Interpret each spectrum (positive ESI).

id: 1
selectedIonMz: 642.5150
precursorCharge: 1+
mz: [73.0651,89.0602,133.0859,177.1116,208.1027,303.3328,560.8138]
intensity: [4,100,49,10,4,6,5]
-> C33H72NO10+; most likely C33H68O10 as [M+NH4]+. No structure assigned. RT 5.8 min.
Candidates for C33H68O10 [M+NH4]+, with the chance of each: CCCCCCCCCCCCCCCOCCOCCOCCOCCOCCOCCOCCOCCOCCO: 0.46 | CCCCCCCCCCCCCC(C)OCCOCCOCCOCCOCCOCCOCCOCCOCCO (in silico): 0.03 | other: 0.51
Peak formulas, by exact mass: m/z 177.1116 C8H17O4+ | m/z 133.0859 C6H13O3+ | m/z 89.0602 C4H9O2+ | m/z 73.0651 C4H9O+

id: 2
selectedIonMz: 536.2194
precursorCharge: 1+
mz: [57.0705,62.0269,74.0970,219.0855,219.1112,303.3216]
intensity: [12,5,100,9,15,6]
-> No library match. No formula scored well. By mass alone: 74.0970 C4H12N+, 57.0705 C4H9+. RT 5.9 min.

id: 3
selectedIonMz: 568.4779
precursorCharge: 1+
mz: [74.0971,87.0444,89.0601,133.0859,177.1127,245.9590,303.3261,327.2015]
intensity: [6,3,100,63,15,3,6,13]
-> C30H66NO8+; most likely C30H62O8 as [M+NH4]+. No structure assigned. RT 5.9 min.
Candidates for C30H62O8 [M+NH4]+, with the chance of each: CCCCCCCCCCCCCCCCOCCOCCOCCOCCOCCOCCOCCO: 0.43 | CCCCCCCCC(CCCCCC)COCCOCCOCCOCCOCCOCCOCCO: 0.04 | other: 0.53
Peak formulas, by exact mass: m/z 327.2015 C14H31O8+

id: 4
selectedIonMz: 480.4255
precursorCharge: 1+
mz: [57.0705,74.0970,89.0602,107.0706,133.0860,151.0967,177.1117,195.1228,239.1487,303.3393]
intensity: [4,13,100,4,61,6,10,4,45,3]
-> [M+NH4]+ of C26H54O6; a weak lead is 2-[2-[2-[2-(2-hexadecoxyethoxy)ethoxy]ethoxy]ethoxy]ethanol, CCCCCCCCCCCCCCCCOCCOCCOCCOCCOCCO or something close to it. RT 5.9 min.
Candidates for C26H54O6 [M+NH4]+, with the chance of each: 2-[2-[2-[2-(2-hexadecoxyethoxy)ethoxy]ethoxy]ethoxy]ethanol, CCCCCCCCCCCCCCCCOCCOCCOCCOCCOCCO: 0.54 | CCCCCCCCCCCCCCC(C)OCCOCCOCCOCCOCCO (in silico): 0.04 | other: 0.42
Peak formulas, by exact mass: m/z 239.1487 C10H23O6+ | m/z 151.0967 C6H15O4+ | m/z 57.0705 C4H9+

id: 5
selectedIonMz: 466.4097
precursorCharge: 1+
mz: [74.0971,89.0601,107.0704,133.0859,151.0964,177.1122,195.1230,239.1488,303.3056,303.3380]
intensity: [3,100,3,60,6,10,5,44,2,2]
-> [M+NH4]+ of C25H52O6; a weak lead is CCCCCCCCCCCCCCCOCCOCCOCCOCCOCCO or something close to it. RT 5.8 min.
Candidates for C25H52O6 [M+NH4]+, with the chance of each: CCCCCCCCCCCCCCCOCCOCCOCCOCCOCCO: 0.51 | other: 0.49
Peak formulas, by exact mass: m/z 239.1488 C10H23O6+ | m/z 195.1230 C8H19O5+ | m/z 151.0964 C6H15O4+

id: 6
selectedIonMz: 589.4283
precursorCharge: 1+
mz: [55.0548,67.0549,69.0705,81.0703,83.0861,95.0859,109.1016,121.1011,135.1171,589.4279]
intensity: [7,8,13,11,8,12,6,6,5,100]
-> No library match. Ranked ion formulas (unconfirmed): C36H61O4S+ 0.80. Assuming C36H61O4S+: assigned ions: 135.1171 C10H15+, 121.1011 C9H13+, 109.1016 C8H13+, 95.0859 C7H11+, 83.0861 C6H11+, 81.0703 C6H9+, 69.0705 C5H9+, 67.0549 C5H7+, 55.0548 C4H7+. RT 5.9 min.

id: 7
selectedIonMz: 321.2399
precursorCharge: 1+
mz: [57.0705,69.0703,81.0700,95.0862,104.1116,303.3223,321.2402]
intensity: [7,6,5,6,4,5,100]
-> Best ion formula, uncertain: C18H34NaO3+. RT 5.8 min.
Candidates for C18H34O3 [M+Na]+, with the chance of each: FA 18:1+1O, CCCCCCCCC1OC1CCCCCCCC(=O)O: 0.49 | 12-Oxooctadecanoic acid, CCCCCCC(=O)CCCCCCCCCCC(=O)O: 0.03 | other: 0.48
Peak formulas, by exact mass: m/z 321.2402 C18H34NaO3+ (precursor) | m/z 95.0862 C7H11+ | m/z 81.0700 C6H9+ | m/z 69.0703 C5H9+ | m/z 57.0705 C4H9+

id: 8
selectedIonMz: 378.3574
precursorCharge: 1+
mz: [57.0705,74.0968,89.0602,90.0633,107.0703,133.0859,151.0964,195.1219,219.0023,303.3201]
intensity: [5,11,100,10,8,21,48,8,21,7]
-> Best ion formula, uncertain: C21H48NO4+. RT 5.8 min.
Candidates for C21H44O4 [M+NH4]+, with the chance of each: 2-[2-(2-pentadecoxyethoxy)ethoxy]ethanol, CCCCCCCCCCCCCCCOCCOCCOCCO: 0.47 | other: 0.53
Peak formulas, by exact mass: m/z 151.0964 C6H15O4+ | m/z 107.0703 C4H11O3+ | m/z 57.0705 C4H9+

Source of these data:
Instrument: Q Exactive HF
Study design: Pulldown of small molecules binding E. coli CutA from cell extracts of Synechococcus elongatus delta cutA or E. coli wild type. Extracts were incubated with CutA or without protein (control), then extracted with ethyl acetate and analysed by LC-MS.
Run type: pooled QC
Project: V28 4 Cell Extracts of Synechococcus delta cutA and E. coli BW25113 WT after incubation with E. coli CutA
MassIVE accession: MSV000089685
